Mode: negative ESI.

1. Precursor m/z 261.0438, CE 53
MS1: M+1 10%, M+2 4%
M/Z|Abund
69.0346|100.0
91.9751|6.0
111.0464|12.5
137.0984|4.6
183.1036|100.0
Ion formula probably C10H13O6S-. A better scan would help confirm this. (p = 0.69). It comes off at 0.8 min.
Fragment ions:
  69.0346 C4H5O- (loss of C6H8O5S)
  111.0464 C6H7O2- (loss of C4H6O4S)
  137.0984 C9H13O- (loss of CO5S)

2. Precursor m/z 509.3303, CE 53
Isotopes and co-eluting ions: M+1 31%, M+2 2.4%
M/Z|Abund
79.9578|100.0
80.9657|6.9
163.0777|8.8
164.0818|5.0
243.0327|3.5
C29H49O5S-; most likely C29H50O5S as [M-H]-. No structure assigned. (p = 0.86). It comes off at 0.8 min.
Ranked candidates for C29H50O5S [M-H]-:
  Cc1c(C)c2c(c(C)c1OS(=O)(=O)O)CCC(C)(CCCC(C)CCCC(C)CCCC(C)C)O2 (in silico): 0.21
  other: 0.79
Fragment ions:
  80.9657 HO3S-
  163.0777 C10H11O2-

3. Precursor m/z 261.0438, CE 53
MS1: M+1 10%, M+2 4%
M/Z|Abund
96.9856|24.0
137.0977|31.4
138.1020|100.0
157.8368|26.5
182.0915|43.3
Ion formula probably C10H13O6S-. A better scan would help confirm this. Much of the strong signal is not assigned to this ion. It comes off at 0.8 min.

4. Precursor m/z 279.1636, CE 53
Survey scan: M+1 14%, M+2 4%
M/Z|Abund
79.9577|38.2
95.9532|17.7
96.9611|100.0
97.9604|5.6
Likely calcium adduct ion: CaC15H27O2-. (p = 0.83). It comes off at 0.8 min.

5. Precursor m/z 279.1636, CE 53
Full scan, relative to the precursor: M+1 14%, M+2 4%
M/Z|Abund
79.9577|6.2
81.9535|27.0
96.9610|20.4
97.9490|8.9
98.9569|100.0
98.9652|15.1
Likely inorganic or metal-containing ion. (p = 0.80). It comes off at 0.9 min.

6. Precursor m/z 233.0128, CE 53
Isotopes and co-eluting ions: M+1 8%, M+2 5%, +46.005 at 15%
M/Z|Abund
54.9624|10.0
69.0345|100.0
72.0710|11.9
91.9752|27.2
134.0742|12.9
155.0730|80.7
Ion formula probably C8H9O6S-. A better scan would help confirm this. (p = 0.75). It comes off at 0.9 min.
Fragment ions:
  69.0345 C4H5O- (loss of C4H4O5S)

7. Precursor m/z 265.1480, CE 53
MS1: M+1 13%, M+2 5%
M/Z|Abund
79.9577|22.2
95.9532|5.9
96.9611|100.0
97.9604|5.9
[M-H]- of C12H26O4S; a weak lead is Dodecyl sulfate, CCCCCCCCCCCCOS(=O)(=O)O or something close to it. Class: Organic sulfuric acids and derivatives. (p = 0.61). It comes off at 0.9 min.
Ranked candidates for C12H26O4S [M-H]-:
  Dodecyl sulfate, CCCCCCCCCCCCOS(=O)(=O)O: 0.61
  other: 0.39
Fragment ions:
  96.9611 HO4S- (loss of C12H24)

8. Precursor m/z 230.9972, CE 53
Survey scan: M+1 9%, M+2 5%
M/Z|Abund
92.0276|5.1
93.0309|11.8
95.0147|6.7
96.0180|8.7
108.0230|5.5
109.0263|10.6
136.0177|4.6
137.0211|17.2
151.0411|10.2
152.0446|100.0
Ion formula probably C8H7O6S-. Much of the strong signal is not assigned to this ion. It comes off at 0.9 min.

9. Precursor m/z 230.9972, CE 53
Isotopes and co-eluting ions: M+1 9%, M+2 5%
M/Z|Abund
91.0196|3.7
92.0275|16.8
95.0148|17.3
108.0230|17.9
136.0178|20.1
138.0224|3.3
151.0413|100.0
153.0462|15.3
Ion formula probably C8H7O6S-. (p = 0.89). It comes off at 0.9 min.
Ranked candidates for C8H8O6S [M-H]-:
  methyl-4-hydroxybenzoate O-sulfate, COC(=O)c1ccc(OS(=O)(=O)O)cc1: 0.19
  Vanillin-4-sulfate, COc1cc(C=O)ccc1OS(=O)(=O)O: 0.04
  other: 0.77
Fragment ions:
  92.0275 C6H4O-•
  95.0148 C5H3O2- (loss of C3H4O4S)
  108.0230 C6H4O2-•
  136.0178 C7H4O3-•
  151.0413 C8H7O3- (loss of SO3)

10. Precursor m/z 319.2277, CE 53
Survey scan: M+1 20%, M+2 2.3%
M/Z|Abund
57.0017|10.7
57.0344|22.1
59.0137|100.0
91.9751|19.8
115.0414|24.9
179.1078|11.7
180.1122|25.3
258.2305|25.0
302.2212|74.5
Ion formula probably C20H31O3-. (p = 0.66). It comes off at 0.9 min.
Fragment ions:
  57.0344 C3H5O-
  59.0137 C2H3O2-
  115.0414 C5H7O3-
  179.1078 C11H15O2- (loss of C9H16O)

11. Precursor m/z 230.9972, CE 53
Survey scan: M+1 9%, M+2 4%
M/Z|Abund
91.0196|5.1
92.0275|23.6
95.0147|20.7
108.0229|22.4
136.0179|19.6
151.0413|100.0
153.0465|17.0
Ion formula probably C8H7O6S-. (p = 0.89). It comes off at 1.0 min.
Ranked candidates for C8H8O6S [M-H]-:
  methyl-4-hydroxybenzoate O-sulfate, COC(=O)c1ccc(OS(=O)(=O)O)cc1: 0.19
  Vanillin-4-sulfate, COc1cc(C=O)ccc1OS(=O)(=O)O: 0.04
  other: 0.77
Fragment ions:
  92.0275 C6H4O-•
  95.0147 C5H3O2- (loss of C3H4O4S)
  108.0229 C6H4O2-•
  136.0179 C7H4O3-•
  151.0413 C8H7O3- (loss of SO3)

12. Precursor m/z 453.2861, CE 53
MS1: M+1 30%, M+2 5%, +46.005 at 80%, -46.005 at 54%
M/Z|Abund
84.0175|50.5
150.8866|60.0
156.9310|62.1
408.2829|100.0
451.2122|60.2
Composition C25H41O7-; not identified further. A better scan would help confirm this. Much of the strong signal is not assigned to this ion. It comes off at 1.1 min.

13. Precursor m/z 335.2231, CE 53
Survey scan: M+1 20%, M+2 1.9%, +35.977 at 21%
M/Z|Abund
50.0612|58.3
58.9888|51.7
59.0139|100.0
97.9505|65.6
Ion formula probably C20H31O4-. Much of the strong signal is not assigned to this ion. It comes off at 1.3 min.

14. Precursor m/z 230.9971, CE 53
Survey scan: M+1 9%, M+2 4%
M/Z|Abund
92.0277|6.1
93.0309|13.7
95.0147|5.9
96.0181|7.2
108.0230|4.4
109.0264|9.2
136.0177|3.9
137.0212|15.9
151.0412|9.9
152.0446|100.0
Ion formula probably C8H7O6S-. Much of the strong signal is not assigned to this ion. It comes off at 1.5 min.

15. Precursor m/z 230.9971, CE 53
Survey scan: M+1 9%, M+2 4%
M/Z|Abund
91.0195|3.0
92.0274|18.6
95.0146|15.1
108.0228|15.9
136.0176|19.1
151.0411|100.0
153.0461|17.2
Ion formula probably C8H7O6S-. (p = 0.89). It comes off at 1.5 min.
Ranked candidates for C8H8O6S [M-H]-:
  methyl-4-hydroxybenzoate O-sulfate, COC(=O)c1ccc(OS(=O)(=O)O)cc1: 0.22
  Vanillin-4-sulfate, COc1cc(C=O)ccc1OS(=O)(=O)O: 0.04
  other: 0.74
Fragment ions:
  92.0274 C6H4O-•
  95.0146 C5H3O2- (loss of C3H4O4S)
  108.0228 C6H4O2-•
  136.0176 C7H4O3-•
  151.0411 C8H7O3- (loss of SO3)

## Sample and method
Source: Rattus norvegicus
MS platform: Thermo Q Exactive Orbitrap
Study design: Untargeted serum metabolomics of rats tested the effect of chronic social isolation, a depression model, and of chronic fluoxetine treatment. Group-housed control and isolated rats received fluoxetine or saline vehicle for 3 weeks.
Material: serum
Time: 3 weeks treatment
Health: control (group housed)
Treatment: vehicle (saline)
Run details: group: Control
Dataset: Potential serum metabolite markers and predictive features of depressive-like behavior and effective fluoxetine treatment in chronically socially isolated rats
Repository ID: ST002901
